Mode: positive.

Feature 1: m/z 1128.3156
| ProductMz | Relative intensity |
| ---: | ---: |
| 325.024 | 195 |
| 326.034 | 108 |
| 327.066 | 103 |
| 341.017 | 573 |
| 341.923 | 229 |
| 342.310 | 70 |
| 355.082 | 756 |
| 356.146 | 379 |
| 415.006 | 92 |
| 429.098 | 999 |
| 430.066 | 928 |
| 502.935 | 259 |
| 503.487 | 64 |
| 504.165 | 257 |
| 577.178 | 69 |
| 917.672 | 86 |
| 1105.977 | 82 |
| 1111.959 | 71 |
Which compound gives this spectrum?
Reads as siloxane background ion. A better scan would help confirm this. (p = 0.93). Retention 1218 s.

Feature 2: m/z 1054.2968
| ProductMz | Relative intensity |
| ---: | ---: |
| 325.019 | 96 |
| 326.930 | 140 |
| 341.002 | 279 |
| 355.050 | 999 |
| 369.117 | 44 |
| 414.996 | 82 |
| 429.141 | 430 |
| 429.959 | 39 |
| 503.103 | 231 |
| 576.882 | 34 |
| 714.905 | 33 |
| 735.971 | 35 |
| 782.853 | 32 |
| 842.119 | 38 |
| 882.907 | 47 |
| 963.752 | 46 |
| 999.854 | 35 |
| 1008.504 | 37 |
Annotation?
Reads as siloxane background ion. A better scan would help confirm this. (p = 0.93). Retention 1175 s.

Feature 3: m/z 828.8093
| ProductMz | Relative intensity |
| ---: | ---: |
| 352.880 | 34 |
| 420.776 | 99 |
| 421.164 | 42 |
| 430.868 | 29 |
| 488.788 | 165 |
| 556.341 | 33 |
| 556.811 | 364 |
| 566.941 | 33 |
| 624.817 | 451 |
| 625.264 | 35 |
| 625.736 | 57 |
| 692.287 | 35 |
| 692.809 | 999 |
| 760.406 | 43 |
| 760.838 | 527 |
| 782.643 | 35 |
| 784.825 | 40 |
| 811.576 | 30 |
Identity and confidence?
Reads as salt cluster ion (C11H11O22ClNa13+). A better scan would help confirm this. (p = 0.80). Retention 1168 s.

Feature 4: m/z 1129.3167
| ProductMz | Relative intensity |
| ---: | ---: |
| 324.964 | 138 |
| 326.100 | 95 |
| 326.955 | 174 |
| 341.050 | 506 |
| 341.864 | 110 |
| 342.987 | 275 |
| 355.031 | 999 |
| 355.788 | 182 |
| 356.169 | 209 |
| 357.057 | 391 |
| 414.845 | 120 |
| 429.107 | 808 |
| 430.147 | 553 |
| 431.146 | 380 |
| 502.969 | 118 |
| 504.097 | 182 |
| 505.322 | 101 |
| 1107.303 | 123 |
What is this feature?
Reads as siloxane background ion. A better scan would help confirm this. (p = 0.93). Retention 1062 s.

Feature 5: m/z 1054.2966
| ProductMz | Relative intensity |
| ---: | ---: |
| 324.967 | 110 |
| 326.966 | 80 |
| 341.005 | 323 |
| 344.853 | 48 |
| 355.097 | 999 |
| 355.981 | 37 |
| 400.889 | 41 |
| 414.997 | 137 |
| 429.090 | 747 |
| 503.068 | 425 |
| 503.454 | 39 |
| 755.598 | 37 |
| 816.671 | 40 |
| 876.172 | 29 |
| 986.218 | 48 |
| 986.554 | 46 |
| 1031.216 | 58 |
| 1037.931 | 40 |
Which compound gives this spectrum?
Reads as siloxane background ion. A better scan would help confirm this. (p = 0.93). Retention 1219 s.

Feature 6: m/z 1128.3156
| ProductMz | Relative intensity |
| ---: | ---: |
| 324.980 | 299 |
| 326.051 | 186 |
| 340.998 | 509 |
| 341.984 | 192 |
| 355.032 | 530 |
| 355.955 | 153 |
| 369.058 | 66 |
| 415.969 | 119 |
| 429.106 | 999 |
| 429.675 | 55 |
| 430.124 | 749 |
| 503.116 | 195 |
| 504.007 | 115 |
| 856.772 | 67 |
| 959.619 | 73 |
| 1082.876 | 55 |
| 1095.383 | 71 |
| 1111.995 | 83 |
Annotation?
Reads as siloxane background ion. A better scan would help confirm this. (p = 0.93). Retention 1089 s.

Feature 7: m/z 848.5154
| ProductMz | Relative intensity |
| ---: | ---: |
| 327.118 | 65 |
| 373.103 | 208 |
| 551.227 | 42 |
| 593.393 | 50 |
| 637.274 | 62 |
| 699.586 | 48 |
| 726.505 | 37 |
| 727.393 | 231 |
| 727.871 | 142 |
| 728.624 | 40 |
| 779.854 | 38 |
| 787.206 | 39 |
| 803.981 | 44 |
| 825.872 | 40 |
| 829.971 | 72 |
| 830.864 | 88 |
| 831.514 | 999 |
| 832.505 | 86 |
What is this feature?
Tentative composition C46H74NO13+. Retention 1145 s.

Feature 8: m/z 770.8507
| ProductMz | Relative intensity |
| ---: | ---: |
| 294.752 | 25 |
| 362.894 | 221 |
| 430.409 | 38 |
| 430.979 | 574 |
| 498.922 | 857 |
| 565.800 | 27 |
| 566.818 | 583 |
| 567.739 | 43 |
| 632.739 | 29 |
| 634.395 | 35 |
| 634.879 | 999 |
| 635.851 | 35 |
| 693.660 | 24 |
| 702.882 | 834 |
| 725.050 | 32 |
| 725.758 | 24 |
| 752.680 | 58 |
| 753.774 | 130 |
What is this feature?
Reads as salt cluster ion (C11H7O18F6Na10+). A better scan would help confirm this. (p = 0.88). Retention 1086 s.

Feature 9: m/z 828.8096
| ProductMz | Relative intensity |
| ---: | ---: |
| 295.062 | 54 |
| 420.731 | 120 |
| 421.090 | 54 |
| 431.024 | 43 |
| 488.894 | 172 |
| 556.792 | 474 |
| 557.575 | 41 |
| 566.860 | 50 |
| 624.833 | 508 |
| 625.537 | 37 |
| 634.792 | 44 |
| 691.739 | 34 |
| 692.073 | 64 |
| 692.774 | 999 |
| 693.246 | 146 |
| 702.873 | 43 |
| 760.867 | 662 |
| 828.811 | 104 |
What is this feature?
Reads as salt cluster ion (C11H11O22ClNa13+). A better scan would help confirm this. (p = 0.80). Retention 1210 s.

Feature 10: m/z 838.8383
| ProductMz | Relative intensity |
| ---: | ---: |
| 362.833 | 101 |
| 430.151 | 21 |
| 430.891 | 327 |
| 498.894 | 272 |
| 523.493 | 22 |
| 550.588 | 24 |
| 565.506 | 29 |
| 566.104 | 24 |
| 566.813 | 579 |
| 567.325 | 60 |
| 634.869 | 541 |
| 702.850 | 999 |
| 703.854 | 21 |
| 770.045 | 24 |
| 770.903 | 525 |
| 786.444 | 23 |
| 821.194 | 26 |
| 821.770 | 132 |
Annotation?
Reads as salt cluster ion (C12H8O20F6Na11+). A better scan would help confirm this. (p = 0.88). Retention 1104 s.

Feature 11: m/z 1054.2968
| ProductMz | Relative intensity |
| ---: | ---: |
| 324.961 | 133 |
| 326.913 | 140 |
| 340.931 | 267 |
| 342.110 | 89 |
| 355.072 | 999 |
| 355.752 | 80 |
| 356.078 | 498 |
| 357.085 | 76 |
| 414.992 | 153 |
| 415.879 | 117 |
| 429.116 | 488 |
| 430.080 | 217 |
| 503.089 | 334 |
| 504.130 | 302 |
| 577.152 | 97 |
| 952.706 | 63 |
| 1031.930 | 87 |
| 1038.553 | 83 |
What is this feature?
Reads as siloxane background ion. A better scan would help confirm this. (p = 0.93). Retention 1137 s.

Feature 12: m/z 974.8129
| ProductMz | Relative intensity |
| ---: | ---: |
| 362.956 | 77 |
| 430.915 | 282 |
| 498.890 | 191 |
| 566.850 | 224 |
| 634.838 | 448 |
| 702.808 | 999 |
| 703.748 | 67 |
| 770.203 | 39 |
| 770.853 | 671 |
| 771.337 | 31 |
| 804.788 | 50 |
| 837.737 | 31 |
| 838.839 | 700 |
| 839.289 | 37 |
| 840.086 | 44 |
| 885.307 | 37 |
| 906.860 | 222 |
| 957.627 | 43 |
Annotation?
Reads as salt cluster ion (C14H10O24F6Na13+). A better scan would help confirm this. (p = 0.86). Retention 1125 s.

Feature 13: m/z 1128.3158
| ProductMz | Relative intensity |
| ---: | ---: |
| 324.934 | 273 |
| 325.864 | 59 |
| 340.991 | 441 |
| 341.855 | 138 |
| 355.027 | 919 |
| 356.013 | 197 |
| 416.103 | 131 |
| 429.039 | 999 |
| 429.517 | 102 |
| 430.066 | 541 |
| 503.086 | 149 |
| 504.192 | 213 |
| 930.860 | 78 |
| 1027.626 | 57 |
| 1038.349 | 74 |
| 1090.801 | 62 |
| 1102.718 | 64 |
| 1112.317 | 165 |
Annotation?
Reads as siloxane background ion. A better scan would help confirm this. (p = 0.93). Retention 1132 s.

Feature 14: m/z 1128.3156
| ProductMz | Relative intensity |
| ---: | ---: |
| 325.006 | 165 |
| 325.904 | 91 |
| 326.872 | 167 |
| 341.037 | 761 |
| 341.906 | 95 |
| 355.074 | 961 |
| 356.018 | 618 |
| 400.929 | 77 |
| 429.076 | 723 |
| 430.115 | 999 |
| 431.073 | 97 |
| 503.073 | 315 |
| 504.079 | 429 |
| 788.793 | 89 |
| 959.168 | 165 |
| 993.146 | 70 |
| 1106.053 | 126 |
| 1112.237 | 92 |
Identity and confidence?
Reads as siloxane background ion. A better scan would help confirm this. (p = 0.93). Retention 1157 s.

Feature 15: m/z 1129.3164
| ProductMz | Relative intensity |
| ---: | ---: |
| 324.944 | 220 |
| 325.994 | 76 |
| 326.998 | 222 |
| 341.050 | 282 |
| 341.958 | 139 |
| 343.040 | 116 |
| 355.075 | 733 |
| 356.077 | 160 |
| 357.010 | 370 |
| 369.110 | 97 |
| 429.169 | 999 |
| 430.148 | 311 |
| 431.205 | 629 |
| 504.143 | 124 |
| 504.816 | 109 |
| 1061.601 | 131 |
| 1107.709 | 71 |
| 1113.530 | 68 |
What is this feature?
Reads as siloxane background ion. A better scan would help confirm this. (p = 0.93). Retention 1142 s.

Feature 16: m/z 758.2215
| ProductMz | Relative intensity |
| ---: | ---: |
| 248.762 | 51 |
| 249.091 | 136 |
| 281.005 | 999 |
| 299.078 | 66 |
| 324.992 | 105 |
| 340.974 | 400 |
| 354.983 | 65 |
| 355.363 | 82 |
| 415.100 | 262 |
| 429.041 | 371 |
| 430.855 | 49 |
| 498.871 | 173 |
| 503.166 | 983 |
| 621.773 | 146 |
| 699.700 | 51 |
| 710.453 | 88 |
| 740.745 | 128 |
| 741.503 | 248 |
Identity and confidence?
Reads as siloxane background ion. A better scan would help confirm this. (p = 0.93). Retention 1158 s.

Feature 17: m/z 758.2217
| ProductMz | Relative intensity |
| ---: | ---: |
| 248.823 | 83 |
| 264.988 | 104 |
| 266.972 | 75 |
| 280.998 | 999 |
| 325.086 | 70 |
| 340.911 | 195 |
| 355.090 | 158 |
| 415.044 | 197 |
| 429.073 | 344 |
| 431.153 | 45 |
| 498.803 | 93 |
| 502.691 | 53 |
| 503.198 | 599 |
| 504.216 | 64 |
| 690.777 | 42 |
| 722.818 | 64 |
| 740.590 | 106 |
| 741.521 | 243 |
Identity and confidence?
Reads as siloxane background ion. A better scan would help confirm this. (p = 0.93). Retention 1095 s.

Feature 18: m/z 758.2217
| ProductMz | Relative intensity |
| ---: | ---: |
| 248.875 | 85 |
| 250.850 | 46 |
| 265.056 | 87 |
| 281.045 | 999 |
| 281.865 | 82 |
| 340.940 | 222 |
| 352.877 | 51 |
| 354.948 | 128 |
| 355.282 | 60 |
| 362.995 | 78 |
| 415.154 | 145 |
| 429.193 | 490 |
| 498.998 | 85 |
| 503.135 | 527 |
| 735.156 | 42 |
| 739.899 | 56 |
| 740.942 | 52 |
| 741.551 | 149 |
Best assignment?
Reads as siloxane background ion. A better scan would help confirm this. (p = 0.93). Retention 1125 s.

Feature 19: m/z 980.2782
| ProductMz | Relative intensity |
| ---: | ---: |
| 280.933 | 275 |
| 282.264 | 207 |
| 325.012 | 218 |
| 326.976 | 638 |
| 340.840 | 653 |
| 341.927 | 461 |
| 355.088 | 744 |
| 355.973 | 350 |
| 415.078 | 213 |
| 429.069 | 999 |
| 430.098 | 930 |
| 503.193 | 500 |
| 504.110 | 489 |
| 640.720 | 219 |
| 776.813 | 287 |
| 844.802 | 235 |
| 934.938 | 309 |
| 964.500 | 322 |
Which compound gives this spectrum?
Reads as siloxane background ion. A better scan would help confirm this. (p = 0.93). Retention 1143 s.

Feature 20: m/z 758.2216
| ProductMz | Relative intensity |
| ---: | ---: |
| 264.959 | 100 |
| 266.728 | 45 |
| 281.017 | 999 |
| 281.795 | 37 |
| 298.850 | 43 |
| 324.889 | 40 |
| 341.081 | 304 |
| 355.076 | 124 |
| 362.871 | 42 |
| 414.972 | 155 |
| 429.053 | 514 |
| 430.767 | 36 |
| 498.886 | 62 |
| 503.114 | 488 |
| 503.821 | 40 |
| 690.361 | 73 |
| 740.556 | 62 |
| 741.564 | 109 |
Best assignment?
Reads as siloxane background ion. A better scan would help confirm this. (p = 0.93). Retention 1071 s.

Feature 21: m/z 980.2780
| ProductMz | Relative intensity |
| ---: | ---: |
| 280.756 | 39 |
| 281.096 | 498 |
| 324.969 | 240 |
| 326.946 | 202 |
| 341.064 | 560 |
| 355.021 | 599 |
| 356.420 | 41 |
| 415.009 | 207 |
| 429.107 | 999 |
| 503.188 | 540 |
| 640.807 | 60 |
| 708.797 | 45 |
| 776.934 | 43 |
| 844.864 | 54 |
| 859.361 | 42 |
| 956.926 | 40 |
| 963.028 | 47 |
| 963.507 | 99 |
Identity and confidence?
Reads as siloxane background ion. A better scan would help confirm this. (p = 0.93). Retention 1187 s.

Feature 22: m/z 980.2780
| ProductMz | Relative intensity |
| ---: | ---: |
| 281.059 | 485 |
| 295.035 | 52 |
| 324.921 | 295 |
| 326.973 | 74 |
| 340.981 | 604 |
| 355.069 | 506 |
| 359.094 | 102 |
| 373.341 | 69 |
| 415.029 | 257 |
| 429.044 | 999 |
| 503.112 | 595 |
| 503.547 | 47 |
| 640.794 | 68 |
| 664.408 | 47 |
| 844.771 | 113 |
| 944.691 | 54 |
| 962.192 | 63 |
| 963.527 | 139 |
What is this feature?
Reads as siloxane background ion. A better scan would help confirm this. (p = 0.93). Retention 1089 s.

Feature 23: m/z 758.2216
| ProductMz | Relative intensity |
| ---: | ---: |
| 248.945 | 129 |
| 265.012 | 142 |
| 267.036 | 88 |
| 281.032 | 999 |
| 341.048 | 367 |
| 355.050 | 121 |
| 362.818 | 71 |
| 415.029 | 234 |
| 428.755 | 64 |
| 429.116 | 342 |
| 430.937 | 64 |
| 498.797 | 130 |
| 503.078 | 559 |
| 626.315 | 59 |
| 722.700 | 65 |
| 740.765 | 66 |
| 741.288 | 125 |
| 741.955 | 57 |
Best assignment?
Reads as siloxane background ion. A better scan would help confirm this. (p = 0.93). Retention 1188 s.

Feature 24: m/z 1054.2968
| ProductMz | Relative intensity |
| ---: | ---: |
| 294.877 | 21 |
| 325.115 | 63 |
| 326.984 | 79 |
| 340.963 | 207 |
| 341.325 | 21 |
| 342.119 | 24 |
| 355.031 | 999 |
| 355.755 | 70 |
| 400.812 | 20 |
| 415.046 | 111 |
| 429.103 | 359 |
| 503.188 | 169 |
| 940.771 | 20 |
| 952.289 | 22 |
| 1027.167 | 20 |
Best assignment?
Reads as siloxane background ion. A better scan would help confirm this. (p = 0.93). Retention 1076 s.

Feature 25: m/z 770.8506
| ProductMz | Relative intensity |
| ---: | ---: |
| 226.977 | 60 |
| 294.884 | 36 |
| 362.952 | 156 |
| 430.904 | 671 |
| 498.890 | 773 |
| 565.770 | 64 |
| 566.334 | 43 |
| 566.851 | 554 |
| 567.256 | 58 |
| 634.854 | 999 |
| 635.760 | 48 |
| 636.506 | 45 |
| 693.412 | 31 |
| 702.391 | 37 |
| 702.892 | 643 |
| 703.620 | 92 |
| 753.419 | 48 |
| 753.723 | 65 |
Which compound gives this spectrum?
Reads as salt cluster ion (C11H7O18F6Na10+). A better scan would help confirm this. (p = 0.88). Retention 1065 s.

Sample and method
Organism: Komagataella phaffii
Mass spectrometer: Orbitrap ID-X
Study design: Lipidomics of the yeast Komagataella phaffii by reverse-phase LC-MS/MS and MSn on an Orbitrap ID-X. The data set serves lipid annotation using MS3 fragmentation; no experimental groups are compared.
Method: reverse phase, positive mode, MSn (MS3) on Orbitrap ID-X
Material: yeast cells
Project: Komagataella phaffii lipids RP IDX
Keywords: yeast, RP, lipids
MassIVE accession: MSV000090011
